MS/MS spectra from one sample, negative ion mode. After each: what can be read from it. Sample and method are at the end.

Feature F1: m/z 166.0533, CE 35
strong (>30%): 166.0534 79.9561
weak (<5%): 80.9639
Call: Likely inorganic or metal-containing ion. A better scan would help confirm this. (p = 0.78). Elutes at 373 s.

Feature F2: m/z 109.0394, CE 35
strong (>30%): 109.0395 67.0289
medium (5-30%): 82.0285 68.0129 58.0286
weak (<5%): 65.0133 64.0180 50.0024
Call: Losses from the precursor: HCN to 82.0285, C2H2O to 67.0289. Formula: undetermined. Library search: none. Elutes at 374 s.

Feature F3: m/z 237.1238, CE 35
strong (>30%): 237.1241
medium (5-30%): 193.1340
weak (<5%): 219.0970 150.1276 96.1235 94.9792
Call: The ion is C12H17N2O3-. A better scan would help confirm this. Elutes at 376 s.

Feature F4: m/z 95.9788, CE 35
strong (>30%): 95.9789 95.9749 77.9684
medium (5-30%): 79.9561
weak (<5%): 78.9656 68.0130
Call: Likely inorganic or metal-containing ion. (p = 0.80). Elutes at 378 s.

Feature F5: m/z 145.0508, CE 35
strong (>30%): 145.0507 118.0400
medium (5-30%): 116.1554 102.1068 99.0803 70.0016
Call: Ion formula probably C6H9O4-. Some main peaks are unassigned, so the spectrum may be mixed. Elutes at 378 s.

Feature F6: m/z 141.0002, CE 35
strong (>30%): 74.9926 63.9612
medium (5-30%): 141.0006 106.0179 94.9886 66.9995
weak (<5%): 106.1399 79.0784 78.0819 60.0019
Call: Likely inorganic or metal-containing ion. A better scan would help confirm this. (p = 0.78). Elutes at 383 s.

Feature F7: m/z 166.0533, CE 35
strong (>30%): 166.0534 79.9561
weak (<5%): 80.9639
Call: Likely inorganic or metal-containing ion. A better scan would help confirm this. (p = 0.78). Elutes at 383 s.

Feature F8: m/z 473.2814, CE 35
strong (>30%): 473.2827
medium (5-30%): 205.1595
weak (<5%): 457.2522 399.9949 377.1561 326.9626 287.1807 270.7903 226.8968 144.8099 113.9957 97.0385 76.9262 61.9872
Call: The ion is C28H42O4P-. A better scan would help confirm this. (p = 0.96). Elutes at 384 s.
Peak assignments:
  m/z 205.1595 C14H21O-
  m/z 457.2522 C27H38O4P- (CH4 lost)
  m/z 473.2827 precursor

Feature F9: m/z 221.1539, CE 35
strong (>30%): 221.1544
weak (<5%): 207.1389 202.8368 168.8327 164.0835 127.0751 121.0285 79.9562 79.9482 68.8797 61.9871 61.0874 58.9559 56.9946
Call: Ion formula probably C14H21O2-. A better scan would help confirm this. Elutes at 385 s.

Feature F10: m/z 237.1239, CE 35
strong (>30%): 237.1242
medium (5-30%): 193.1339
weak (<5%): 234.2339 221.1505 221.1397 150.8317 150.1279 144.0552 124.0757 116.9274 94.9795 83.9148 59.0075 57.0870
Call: The ion is C12H17N2O3-. A better scan would help confirm this. Elutes at 386 s.

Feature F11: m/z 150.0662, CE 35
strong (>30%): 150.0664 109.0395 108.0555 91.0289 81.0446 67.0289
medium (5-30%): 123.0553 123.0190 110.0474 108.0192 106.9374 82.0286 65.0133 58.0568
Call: Losses from the precursor: HCN to 123.0553, C2H2O to 108.0555, C3H6 to 108.0192. Formula: undetermined. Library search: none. Elutes at 387 s.

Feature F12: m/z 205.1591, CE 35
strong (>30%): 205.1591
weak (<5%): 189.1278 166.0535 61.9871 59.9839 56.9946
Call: Ion formula probably C14H21O-. A better scan would help confirm this. Elutes at 389 s.

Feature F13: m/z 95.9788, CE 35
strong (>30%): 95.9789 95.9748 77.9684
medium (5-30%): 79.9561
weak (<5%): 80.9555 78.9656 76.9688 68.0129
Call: Likely inorganic or metal-containing ion. (p = 0.80) The spectrum may be mixed. Elutes at 389 s.

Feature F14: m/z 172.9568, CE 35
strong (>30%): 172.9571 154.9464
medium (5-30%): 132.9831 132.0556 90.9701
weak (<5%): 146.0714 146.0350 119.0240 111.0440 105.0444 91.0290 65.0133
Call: Losses from the precursor: H2O to 154.9464. Tentative formulas, best first: C7H3Cl2O- (22% of fragment height). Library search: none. Elutes at 391 s.

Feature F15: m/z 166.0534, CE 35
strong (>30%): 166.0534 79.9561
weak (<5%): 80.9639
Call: Likely inorganic or metal-containing ion. A better scan would help confirm this. (p = 0.78). Elutes at 394 s.

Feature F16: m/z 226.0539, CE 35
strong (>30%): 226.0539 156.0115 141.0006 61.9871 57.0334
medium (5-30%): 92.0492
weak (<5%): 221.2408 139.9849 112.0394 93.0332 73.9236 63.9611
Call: Ion formula probably C10H12NO3S-. Elutes at 395 s.

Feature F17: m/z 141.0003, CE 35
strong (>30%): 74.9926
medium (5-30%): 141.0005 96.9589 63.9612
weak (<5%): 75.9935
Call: Likely inorganic or metal-containing ion. A better scan would help confirm this. (p = 0.78). Elutes at 396 s.

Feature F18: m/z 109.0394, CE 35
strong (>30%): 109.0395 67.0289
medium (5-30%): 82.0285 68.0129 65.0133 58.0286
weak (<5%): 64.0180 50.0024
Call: Losses from the precursor: HCN to 82.0285, C2H2O to 67.0289. Formula: undetermined. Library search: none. Elutes at 397 s.

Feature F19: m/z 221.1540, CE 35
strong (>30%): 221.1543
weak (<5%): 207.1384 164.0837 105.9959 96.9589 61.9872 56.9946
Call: Ion formula probably C14H21O2-. A better scan would help confirm this. Elutes at 397 s.

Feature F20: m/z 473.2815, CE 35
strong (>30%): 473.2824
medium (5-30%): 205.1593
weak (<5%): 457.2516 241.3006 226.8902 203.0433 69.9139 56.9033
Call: The ion is C28H42O4P-. A better scan would help confirm this. Elutes at 399 s.

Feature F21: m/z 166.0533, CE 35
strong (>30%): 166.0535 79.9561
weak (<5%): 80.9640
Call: Likely inorganic or metal-containing ion. A better scan would help confirm this. (p = 0.78). Elutes at 406 s.

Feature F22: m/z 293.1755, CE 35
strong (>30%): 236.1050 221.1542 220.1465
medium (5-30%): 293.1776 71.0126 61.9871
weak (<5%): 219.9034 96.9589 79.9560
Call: Ion C17H25O4-, likely [M-H]- of C17H26O4; structure open. (p = 0.97). Elutes at 406 s.
Structure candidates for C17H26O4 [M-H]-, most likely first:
  31% CC(C)(C)C1=CC(O)(CCC(=O)O)C=C(C(C)(C)C)C1=O
  4% CCOC(=O)C1=CC(O)(C(C)(C)C)C(=O)C(C(C)(C)C)=C1
  4% (3,5-ditert-butyl-4-hydroxyphenyl) 3-hydroxypropanoate, CC(C)(C)c1cc(OC(=O)CCO)cc(C(C)(C)C)c1O
  61% not listed
Peak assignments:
  m/z 220.1465 C14H20O2-•
  m/z 236.1050 C13H16O4-•
  m/z 293.1776 precursor

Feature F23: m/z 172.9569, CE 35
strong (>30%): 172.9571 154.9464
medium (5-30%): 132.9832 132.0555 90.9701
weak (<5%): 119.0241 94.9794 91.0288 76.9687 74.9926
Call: Losses from the precursor: H2O to 154.9464. Tentative formulas, best first: C7H3Cl2O- (26% of fragment height). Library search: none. Elutes at 406 s.

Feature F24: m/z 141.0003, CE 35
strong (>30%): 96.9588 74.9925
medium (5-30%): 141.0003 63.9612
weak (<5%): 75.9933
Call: Likely inorganic or metal-containing ion. A better scan would help confirm this. (p = 0.78) The spectrum may be mixed. Elutes at 407 s.

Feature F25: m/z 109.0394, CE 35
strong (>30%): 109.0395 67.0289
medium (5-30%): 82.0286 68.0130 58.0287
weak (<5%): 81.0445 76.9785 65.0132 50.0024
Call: Losses from the precursor: HCN to 82.0286, C2H2O to 67.0289. Formula: undetermined. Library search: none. Elutes at 408 s.

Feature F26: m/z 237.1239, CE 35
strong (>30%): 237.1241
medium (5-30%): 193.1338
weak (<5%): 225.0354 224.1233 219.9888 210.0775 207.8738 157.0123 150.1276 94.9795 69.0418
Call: The ion is C12H17N2O3-. A better scan would help confirm this. Elutes at 410 s.

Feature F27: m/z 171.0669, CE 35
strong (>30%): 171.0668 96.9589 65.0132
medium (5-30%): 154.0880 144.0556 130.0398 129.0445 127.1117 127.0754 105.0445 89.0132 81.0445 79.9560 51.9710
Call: Ion formula probably C9H7N4-. This spectrum alone may not be enough to confirm it. Elutes at 410 s.

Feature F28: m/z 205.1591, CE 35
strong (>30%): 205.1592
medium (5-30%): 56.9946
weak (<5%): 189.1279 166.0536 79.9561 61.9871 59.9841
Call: Ion formula probably C14H21O-. A better scan would help confirm this. Elutes at 412 s.

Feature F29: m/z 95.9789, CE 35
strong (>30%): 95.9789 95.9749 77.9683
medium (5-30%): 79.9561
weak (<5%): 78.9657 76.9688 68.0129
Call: Likely inorganic or metal-containing ion. (p = 0.80) The spectrum may be mixed. Elutes at 414 s.

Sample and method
Acquired on: Q Exactive
Treatment: 13C7,15N-labelled homarine
Dose: 90 nM
Method: HILIC negative mode DDA
Setting: Puget Sound seawater, 8 m depth, summer
Material: marine particulate matter on filter
Latitude and longitude as deposited: 48.15 N, 123.01 W
Time: 0 hours
Dataset: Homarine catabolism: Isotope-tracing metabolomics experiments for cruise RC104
